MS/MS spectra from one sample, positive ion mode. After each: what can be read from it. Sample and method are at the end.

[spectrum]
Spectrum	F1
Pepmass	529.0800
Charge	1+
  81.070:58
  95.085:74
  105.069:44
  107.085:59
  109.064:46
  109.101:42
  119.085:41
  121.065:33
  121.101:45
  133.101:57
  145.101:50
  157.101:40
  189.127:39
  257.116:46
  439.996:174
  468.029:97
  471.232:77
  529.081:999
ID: Low-mass fragments fit 157.101 C12H13+, 121.065 C8H9O+, 119.085 C9H11+, 109.101 C8H13+, 109.064 C7H9O+, 107.085 C8H11+, 105.069 C8H9+, 95.085 C7H11+, 81.070 C6H9+. Elutes at 8.5 min.

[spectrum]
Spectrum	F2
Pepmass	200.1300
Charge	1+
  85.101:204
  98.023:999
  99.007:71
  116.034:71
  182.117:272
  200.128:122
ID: Low-mass fragments fit 85.101 C6H13+. Elutes at 7.3 min.

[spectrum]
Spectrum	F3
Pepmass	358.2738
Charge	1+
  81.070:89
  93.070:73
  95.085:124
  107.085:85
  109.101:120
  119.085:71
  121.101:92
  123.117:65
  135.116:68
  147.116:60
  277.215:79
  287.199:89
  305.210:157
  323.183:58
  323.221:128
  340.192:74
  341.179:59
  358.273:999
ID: Low-mass fragments fit 147.116 C11H15+, 135.116 C10H15+, 123.117 C9H15+, 119.085 C9H11+, 109.101 C8H13+, 107.085 C8H11+, 95.085 C7H11+, 93.070 C7H9+, 81.070 C6H9+. Elutes at 8.4 min.
